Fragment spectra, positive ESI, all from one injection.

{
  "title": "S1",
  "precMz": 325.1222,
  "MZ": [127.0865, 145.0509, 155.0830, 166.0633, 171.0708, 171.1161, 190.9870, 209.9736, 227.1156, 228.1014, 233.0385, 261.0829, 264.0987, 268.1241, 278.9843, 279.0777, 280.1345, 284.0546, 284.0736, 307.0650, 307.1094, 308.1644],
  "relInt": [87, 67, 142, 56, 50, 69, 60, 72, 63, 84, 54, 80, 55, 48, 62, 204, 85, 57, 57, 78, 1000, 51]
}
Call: Tentative formulas, best first: C15H21N2O4S+, score 0.09. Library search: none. Retention time: 9.5 min.

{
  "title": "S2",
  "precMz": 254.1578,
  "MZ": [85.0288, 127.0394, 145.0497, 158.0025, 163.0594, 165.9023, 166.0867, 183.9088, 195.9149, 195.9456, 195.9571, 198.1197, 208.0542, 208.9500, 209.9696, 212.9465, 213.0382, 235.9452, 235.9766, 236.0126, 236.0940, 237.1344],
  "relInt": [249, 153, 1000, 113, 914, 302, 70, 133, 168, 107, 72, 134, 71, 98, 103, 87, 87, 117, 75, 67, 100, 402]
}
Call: Likely formula C10H20O6 ([M+NH4]+, ion C10H24NO6+). Much of the strong signal is not assigned to this ion. Retention time: 9.0 min.

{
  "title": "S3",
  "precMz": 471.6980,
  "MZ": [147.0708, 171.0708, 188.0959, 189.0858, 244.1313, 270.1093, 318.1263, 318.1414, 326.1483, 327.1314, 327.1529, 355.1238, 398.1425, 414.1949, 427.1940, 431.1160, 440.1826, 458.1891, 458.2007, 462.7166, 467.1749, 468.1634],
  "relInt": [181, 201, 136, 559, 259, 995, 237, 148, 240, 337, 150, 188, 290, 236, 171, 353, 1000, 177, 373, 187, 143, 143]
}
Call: No confident formula. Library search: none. Retention time: 9.5 min.

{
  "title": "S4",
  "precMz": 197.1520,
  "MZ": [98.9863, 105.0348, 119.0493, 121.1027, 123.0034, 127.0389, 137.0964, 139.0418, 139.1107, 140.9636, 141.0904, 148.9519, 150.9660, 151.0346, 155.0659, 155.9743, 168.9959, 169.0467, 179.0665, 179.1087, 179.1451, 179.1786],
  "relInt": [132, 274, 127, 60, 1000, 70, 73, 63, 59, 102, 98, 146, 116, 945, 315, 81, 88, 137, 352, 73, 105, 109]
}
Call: Fragments with one fitting formula: 121.1027 C9H13+. No confident formula. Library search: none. Retention time: 7.2 min.

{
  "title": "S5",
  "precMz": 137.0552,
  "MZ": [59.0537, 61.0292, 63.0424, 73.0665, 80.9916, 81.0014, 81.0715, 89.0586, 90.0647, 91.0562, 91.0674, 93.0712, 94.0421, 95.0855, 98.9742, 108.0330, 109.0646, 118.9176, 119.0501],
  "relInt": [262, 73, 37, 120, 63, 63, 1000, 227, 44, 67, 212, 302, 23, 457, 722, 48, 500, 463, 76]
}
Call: Fragments with one fitting formula: 89.0586 C4H9O2+, 61.0292 C2H5O2+. Often a marker: 89.0586 (polyethylene glycol unit); isomers are possible. No confident formula. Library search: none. Retention time: 9.1 min.

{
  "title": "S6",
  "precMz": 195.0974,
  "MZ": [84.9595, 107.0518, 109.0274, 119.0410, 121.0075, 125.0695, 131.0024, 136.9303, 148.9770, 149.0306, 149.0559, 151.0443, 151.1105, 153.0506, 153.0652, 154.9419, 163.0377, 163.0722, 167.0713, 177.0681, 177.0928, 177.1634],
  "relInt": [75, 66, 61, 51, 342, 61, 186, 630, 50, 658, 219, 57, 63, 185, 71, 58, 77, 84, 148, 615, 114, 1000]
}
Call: Precursor loses C3H6 to 153.0506, C2H6O to 149.0559. No confident formula. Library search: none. Retention time: 1.4 min.

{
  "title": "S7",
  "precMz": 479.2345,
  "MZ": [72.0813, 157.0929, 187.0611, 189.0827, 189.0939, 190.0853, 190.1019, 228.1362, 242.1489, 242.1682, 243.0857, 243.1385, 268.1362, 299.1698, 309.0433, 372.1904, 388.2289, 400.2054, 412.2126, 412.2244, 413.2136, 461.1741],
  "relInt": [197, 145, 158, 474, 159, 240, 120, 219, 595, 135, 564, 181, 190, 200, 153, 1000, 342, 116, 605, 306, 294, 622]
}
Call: Precursor loses C6H12O6 to 299.1698. Fragments with one fitting formula: 72.0813 C4H10N+. No confident formula. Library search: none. Retention time: 9.6 min.

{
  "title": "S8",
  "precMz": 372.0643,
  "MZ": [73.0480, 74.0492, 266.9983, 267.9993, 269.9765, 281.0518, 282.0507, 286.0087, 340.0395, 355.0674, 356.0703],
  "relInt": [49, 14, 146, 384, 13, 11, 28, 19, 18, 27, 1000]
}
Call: Tentative formulas, best first: C17H14N3O5S+, score 0.50. The first would be C17H13N3O5S as [M+H]+. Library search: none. Retention time: 5.4 min.

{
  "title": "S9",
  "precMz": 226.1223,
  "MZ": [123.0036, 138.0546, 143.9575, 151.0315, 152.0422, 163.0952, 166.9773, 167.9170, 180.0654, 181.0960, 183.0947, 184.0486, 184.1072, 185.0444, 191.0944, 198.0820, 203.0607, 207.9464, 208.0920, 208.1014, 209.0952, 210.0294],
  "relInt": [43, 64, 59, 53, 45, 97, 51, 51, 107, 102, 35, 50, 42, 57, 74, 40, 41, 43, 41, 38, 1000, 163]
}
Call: Best ion formula, uncertain: C15H16NO+. Confidence 0.58. Retention time: 4.9 min.
Annotated peaks: 209.0952 C15H13O+ (NH3 lost)

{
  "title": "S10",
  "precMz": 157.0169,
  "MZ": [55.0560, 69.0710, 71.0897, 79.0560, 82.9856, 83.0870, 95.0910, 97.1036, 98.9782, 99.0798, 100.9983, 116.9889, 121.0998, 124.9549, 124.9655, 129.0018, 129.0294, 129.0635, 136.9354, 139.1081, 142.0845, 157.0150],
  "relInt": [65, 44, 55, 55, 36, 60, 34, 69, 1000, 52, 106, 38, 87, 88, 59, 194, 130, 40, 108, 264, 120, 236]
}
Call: No confident formula. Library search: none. Retention time: 9.1 min.

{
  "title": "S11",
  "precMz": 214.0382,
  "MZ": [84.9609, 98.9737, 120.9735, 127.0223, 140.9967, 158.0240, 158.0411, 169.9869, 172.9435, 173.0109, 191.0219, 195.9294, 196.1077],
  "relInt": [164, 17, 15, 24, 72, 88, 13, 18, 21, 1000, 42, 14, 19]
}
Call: Tentative formulas, best first: C8H9ClN3O2+, score 0.64. The first would be C8H8ClN3O2 as [M+H]+. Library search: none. Retention time: 9.1 min.

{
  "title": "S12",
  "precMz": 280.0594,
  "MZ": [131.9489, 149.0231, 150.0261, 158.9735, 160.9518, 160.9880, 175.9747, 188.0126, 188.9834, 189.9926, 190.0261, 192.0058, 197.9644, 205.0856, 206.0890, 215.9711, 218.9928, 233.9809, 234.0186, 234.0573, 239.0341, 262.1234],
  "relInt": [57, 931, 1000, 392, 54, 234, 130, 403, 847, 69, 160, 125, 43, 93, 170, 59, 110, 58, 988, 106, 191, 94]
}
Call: Precursor loses C2H6O to 234.0186. Tentative formulas, best first: C8H14N3O6S+, score 0.44. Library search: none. Retention time: 1.4 min.

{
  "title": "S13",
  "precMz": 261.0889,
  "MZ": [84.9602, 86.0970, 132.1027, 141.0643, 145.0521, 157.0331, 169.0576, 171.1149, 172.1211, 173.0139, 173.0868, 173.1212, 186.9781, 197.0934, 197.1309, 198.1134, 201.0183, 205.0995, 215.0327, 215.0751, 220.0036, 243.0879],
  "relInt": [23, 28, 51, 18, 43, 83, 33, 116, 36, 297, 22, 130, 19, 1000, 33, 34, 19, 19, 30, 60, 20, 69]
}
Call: Tentative formulas, best first: C10H17N2O4S+, score 0.24. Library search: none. Retention time: 9.4 min.

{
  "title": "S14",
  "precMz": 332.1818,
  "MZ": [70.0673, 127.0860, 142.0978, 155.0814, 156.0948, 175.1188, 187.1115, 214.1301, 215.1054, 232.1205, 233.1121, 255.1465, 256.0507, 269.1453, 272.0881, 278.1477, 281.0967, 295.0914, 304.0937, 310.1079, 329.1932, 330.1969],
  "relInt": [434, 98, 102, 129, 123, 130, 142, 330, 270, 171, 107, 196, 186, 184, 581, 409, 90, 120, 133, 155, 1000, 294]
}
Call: Best ion formula, uncertain: C14H26N3O6+. The call may need more than this one scan. Retention time: 9.6 min.

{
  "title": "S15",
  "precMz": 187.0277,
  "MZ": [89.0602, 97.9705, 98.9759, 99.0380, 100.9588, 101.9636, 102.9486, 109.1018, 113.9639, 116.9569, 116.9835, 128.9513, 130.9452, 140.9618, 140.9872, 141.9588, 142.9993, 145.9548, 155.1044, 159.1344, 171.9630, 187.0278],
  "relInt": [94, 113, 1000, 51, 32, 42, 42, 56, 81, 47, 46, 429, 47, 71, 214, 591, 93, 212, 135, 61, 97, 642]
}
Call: Likely inorganic or metal-containing ion. Confidence 0.80. Retention time: 9.1 min.

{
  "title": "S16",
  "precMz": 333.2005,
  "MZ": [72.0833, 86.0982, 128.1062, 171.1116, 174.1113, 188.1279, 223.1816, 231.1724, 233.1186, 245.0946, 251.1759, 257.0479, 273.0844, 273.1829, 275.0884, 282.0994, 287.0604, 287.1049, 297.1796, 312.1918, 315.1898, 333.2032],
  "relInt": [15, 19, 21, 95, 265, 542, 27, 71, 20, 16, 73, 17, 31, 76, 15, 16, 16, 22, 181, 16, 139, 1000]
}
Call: Likely formula C15H28N2O6 ([M+H]+, ion C15H29N2O6+). Class: Carboxylic acids and derivatives. This scan alone may not settle the call. Confidence 0.91. Retention time: 9.6 min.
Annotated peaks: 333.2032 precursor | 315.1898 C15H27N2O5+ (H2O lost) | 297.1796 C15H25N2O4+ (2 H2O lost) | 273.1829 C13H25N2O4+ (C2H4O2 lost) | 251.1759 C14H23N2O2+ (CH6O4 lost) | 231.1724 C11H23N2O3+ (C4H6O3 lost) | 223.1816 C13H23N2O+ (C2H6O5 lost) | 188.1279 C9H18NO3+ (C6H11NO3 lost) | 174.1113 C8H16NO3+ (C7H13NO3 lost) | 171.1116 C8H15N2O2+ (C7H14O4 lost)

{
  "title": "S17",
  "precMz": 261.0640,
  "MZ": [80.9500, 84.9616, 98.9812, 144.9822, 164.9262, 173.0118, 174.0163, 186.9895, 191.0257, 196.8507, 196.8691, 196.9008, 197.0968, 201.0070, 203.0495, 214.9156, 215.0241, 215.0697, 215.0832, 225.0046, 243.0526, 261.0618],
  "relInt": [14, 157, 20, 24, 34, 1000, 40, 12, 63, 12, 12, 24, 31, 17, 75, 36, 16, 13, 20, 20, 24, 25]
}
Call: Tentative formulas, best first: C8H13N4O4S+, score 0.08. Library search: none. Retention time: 9.1 min.

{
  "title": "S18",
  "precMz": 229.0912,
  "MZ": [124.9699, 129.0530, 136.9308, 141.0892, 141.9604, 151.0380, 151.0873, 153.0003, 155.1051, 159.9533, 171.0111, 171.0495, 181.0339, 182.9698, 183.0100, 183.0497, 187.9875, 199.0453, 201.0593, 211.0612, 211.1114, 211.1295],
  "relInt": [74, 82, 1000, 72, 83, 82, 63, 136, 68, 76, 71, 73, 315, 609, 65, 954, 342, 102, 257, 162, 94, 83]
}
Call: Precursor loses C2H4 to 201.0593, C2H6O to 183.0497. No confident formula. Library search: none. Retention time: 1.4 min.

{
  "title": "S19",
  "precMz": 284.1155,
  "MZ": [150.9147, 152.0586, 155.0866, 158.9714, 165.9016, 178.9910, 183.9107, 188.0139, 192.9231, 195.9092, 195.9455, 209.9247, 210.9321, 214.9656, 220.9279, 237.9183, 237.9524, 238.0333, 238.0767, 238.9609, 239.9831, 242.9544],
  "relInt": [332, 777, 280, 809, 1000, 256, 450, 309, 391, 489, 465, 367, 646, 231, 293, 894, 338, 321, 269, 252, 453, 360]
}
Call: Precursor loses C2H6O to 238.0767. Fragments with one fitting formula: 155.0866 C12H11+. No confident formula. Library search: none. Retention time: 3.7 min.

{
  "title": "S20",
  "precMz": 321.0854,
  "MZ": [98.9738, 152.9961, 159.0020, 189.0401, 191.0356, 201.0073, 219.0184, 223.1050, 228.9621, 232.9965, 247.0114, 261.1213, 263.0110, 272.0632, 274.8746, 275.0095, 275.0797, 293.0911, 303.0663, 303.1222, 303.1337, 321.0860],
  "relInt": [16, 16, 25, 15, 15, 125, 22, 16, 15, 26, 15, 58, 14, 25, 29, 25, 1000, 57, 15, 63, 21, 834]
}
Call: Precursor loses CH2O2 to 275.0797. Tentative formulas, best first: C10H17N4O6S+, score 0.11. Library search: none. Retention time: 9.1 min.

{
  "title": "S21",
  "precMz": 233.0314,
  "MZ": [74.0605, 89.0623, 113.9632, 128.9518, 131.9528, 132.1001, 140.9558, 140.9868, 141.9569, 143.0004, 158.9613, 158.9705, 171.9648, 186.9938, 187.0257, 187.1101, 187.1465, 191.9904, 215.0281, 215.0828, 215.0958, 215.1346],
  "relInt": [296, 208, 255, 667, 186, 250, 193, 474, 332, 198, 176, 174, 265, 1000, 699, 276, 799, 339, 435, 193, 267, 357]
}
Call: Precursor loses CH2O2 to 187.0257. Fragments with one fitting formula: 74.0605 C3H8NO+. No confident formula. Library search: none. Retention time: 1.4 min.

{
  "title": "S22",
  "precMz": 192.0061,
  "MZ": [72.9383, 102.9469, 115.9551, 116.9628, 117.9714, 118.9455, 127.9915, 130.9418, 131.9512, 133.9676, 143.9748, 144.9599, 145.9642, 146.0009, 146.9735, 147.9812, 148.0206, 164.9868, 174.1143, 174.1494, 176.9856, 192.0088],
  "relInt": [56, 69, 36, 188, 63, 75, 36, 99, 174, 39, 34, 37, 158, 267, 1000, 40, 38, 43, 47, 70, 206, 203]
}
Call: Likely inorganic or metal-containing ion. Confidence 0.80. Retention time: 1.5 min.

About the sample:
Mass spectrometer: TripleTOF 5600
Method: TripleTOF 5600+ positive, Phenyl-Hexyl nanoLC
Run type: pooled QC
Data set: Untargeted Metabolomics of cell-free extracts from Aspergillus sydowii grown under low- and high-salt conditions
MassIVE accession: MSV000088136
